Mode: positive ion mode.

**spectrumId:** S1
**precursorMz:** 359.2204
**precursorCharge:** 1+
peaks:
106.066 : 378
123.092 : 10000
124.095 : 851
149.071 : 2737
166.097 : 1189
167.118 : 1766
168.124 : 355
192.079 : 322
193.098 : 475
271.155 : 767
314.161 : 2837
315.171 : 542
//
Fragment formulas: 314.161 C16H20N5O2+, 271.155 C15H19N4O+, 167.118 C9H15N2O+, 166.097 C8H12N3O+, 149.071 C8H9N2O+, 123.092 C7H11N2+. Best ion formula, uncertain: C18H27N6O2+. tR 1.7 min.

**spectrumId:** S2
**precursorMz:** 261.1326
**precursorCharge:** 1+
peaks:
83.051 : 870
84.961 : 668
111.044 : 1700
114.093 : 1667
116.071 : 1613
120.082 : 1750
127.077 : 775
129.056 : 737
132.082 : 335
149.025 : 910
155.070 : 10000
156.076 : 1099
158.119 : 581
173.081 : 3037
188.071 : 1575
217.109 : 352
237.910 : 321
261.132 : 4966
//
Probably not a sample metabolite as such: magnesium adduct ion, MgC12H19N3O2+. tR 1.7 min.

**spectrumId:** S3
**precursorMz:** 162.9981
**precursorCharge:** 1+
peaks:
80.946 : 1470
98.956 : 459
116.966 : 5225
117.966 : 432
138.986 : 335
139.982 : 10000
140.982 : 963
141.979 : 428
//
Likely inorganic or metal-containing ion. tR 1.7 min.

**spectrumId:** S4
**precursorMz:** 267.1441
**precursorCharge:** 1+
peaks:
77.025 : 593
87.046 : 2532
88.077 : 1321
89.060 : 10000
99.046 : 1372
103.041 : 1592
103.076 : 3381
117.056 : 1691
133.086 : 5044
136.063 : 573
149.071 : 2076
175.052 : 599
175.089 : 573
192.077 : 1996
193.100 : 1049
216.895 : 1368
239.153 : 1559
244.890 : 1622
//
Likely formula C11H22O7 ([M+H]+, ion C11H23O7+). A better scan would help confirm this. tR 1.7 min.

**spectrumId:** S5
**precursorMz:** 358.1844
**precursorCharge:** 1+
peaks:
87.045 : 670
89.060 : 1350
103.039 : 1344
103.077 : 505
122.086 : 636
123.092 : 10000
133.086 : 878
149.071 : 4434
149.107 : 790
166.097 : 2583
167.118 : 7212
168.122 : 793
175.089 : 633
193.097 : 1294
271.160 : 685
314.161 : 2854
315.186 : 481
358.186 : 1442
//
Main product ions: 314.161 C16H20N5O2+, 167.118 C9H15N2O+, 149.071 C8H9N2O+, 123.092 C7H11N2+. Likely formula C18H23N5O3 ([M+H]+, ion C18H24N5O3+). tR 1.8 min.

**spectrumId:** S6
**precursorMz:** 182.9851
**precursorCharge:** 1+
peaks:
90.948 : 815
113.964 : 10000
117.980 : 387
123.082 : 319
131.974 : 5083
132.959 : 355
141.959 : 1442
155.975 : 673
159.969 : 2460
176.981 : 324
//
Likely inorganic or metal-containing ion. tR 1.8 min.

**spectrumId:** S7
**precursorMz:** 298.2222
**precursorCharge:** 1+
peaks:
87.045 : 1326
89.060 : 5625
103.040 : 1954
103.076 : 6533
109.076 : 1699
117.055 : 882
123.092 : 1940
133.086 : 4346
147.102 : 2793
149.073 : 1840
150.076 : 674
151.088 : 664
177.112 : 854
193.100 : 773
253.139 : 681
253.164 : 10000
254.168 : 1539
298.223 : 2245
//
Fragment formulas: 253.164 C11H25O6+, 147.102 C7H15O3+, 117.055 C5H9O3+, 103.076 C5H11O2+, 89.060 C4H9O2+. Best ion formula, uncertain: C13H32NO6+. tR 1.8 min.

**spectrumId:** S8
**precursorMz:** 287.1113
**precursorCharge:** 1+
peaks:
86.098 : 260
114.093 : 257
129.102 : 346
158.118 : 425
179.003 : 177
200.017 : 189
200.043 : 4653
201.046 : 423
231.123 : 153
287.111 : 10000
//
Likely formula C12H16N4O3 ([M+Na]+, ion C12H16N4NaO3+). This ion alone may not settle the call. tR 1.8 min.

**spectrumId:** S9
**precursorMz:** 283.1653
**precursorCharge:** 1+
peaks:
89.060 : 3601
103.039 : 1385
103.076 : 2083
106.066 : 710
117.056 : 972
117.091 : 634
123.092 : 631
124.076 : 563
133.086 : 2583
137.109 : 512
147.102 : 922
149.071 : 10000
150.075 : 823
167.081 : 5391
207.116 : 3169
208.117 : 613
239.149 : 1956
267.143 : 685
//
Fragments: 167.081 C8H11N2O2+, 149.071 C8H9N2O+, 103.076 C5H11O2+. Best ion formula, uncertain: C14H23N2O4+. tR 1.8 min.

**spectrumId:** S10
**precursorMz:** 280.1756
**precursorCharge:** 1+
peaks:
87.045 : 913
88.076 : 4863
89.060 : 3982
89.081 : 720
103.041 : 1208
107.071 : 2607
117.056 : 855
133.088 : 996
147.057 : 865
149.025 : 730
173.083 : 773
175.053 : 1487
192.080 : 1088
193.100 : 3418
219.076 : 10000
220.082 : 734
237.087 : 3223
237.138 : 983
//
Main product ions: 107.071 C4H11O3+, 89.060 C4H9O2+. Best ion formula, uncertain: C12H26NO6+. Much of the strong signal is not assigned to this ion. tR 1.9 min.

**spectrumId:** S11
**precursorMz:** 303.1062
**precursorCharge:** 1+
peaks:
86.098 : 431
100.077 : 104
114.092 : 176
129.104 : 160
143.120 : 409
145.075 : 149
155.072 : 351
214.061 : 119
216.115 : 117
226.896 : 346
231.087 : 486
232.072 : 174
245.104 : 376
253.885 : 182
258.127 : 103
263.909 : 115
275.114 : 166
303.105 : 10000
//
Best ion formula, uncertain: C12H16N4NaO4+. A better scan would help confirm this. tR 1.9 min.

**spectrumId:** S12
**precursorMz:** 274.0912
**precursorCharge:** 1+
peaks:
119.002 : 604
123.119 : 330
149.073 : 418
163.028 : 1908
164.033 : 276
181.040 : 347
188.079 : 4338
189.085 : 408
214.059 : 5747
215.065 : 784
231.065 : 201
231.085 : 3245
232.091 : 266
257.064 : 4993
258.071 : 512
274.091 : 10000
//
Fragments: 257.064 C10H10N4NaO3+, 231.085 C9H12N4NaO2+, 214.059 C9H9N3NaO2+. Best ion formula, uncertain: C10H13N5NaO3+. tR 1.9 min.

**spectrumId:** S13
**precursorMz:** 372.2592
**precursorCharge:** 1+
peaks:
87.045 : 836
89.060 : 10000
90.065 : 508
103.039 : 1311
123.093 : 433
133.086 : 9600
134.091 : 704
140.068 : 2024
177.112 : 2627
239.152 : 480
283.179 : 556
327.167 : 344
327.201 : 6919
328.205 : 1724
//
Likely formula C16H34O8 ([M+NH4]+, ion C16H38NO8+). Class: Organooxygen compounds. tR 1.9 min.
Candidates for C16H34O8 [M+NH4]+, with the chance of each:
- CCOCCOCCOCCOCCOCCOCCOCCO 0.30
- CCC(O)COCCOCCOCCOCCOCCOCCO 0.05
- not listed 0.65

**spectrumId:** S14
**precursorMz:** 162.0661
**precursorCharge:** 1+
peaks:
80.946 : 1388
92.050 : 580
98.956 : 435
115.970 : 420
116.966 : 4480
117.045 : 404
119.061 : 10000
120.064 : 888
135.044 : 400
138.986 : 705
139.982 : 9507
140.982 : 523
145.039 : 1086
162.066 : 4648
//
Assigned ions: 145.039 C8H5N2O+, 119.061 C7H7N2+, 117.045 C7H5N2+, 92.050 C6H6N+. Likely formula C8H7N3O ([M+H]+, ion C8H8N3O+). tR 1.9 min.

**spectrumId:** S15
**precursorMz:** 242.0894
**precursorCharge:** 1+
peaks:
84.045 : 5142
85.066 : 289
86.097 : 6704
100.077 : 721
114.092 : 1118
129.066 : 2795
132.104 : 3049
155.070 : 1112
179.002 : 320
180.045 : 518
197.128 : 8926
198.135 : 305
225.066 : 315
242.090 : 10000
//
Ion formula C11H13N3NaO2+; adduct and structure open. This ion alone may not settle the call. tR 1.9 min.

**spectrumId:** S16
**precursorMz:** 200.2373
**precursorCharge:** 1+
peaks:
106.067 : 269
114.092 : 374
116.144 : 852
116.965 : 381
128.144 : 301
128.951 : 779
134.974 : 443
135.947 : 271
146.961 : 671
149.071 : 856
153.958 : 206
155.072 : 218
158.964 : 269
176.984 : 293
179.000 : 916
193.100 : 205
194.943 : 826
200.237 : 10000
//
Best ion formula, uncertain: C13H30N+. tR 1.9 min.

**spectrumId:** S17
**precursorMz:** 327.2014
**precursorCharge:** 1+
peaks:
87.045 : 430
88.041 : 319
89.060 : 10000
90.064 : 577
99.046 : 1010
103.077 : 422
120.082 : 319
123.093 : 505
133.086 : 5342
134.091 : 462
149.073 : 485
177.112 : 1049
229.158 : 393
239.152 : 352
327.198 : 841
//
Likely heptaethylene glycol, OCCOCCOCCOCCOCCOCCOCCO (C14H30O8, [M+H]+). Class: Organooxygen compounds. A better scan would help confirm this. tR 1.9 min.
Candidates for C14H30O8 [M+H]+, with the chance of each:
- heptaethylene glycol, OCCOCCOCCOCCOCCOCCOCCO 0.78
- not listed 0.22

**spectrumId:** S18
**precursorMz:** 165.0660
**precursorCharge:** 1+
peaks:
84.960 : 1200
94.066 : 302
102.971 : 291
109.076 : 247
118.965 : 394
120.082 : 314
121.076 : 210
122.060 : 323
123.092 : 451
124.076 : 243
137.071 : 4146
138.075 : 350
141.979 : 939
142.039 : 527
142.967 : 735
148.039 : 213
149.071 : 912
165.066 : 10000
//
Fragment formulas: 137.071 C7H9N2O+, 122.060 C7H8NO+. Best ion formula, uncertain: C8H9N2O2+. tR 1.9 min.

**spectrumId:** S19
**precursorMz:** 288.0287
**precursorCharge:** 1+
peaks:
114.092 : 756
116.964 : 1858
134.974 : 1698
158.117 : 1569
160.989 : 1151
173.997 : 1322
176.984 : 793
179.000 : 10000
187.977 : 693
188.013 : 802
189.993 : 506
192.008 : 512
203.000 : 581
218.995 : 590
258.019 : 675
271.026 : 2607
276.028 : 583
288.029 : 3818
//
Probably not a sample metabolite as such: iron adduct ion, FeC10H16O6+. tR 1.9 min.

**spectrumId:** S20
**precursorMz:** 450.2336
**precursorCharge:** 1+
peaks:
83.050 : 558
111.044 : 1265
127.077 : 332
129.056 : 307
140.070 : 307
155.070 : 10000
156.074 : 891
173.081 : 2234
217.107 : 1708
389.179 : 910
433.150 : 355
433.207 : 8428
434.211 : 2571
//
Likely 1,4,7,14,17,20-hexaoxacyclohexacosane-8,13,21,26-tetrone, O=C1CCCCC(=O)OCCOCCOC(=O)CCCCC(=O)OCCOCCO1 (C20H32O10, [M+NH4]+). Class: Carboxylic acids and derivatives. tR 2.0 min.
Candidates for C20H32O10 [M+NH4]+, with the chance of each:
- 1,4,7,14,17,20-hexaoxacyclohexacosane-8,13,21,26-tetrone, O=C1CCCCC(=O)OCCOCCOC(=O)CCCCC(=O)OCCOCCO1 0.74
- not listed 0.26

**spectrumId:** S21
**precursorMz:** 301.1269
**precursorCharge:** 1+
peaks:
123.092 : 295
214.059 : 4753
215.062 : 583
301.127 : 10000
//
Ion formula C12H22NaO7+; adduct and structure open. This ion alone may not settle the call. tR 2.0 min.

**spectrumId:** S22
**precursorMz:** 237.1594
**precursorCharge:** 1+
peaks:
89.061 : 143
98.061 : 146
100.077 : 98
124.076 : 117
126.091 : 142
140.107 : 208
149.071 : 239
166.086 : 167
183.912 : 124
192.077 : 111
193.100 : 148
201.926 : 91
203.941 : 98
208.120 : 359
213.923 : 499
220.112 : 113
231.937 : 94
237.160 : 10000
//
Best ion formula, uncertain: C13H21N2O2+. The call may need more than this one scan. tR 2.0 min.

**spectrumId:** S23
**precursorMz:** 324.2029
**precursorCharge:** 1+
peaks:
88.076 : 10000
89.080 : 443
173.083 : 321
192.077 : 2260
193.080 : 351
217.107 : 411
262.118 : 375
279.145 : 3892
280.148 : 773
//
Best ion formula, uncertain: C14H30NO7+. A better scan would help confirm this. tR 2.0 min.

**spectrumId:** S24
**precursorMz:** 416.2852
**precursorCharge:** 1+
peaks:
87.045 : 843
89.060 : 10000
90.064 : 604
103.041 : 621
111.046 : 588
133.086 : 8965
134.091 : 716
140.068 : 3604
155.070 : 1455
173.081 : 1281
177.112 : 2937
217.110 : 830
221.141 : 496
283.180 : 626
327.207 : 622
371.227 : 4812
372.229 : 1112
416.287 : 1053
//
Likely formula C18H38O9 ([M+NH4]+, ion C18H42NO9+). Class: Organooxygen compounds. A better scan would help confirm this. tR 2.1 min.
Candidates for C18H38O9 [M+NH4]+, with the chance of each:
- 3,6,9,12,15,18,21,24-octaoxahexacosan-1-ol, CCOCCOCCOCCOCCOCCOCCOCCOCCO 0.30
- not listed 0.70

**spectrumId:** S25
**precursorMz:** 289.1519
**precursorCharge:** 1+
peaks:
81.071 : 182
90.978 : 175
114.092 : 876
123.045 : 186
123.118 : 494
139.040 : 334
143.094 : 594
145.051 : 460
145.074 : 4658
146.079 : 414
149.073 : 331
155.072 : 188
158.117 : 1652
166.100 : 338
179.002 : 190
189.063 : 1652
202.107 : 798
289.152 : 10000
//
Best ion formula, uncertain: C14H22N2NaO3+. This ion alone may not settle the call. tR 2.1 min.

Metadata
Organism: Homo sapiens
MS platform: Q Exactive
Study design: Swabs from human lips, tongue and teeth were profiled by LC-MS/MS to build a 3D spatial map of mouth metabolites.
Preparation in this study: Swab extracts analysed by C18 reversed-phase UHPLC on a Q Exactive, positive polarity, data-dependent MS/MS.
Method: C18 RP-UHPLC, Q Exactive, positive mode
Material: mouth swab
Dataset: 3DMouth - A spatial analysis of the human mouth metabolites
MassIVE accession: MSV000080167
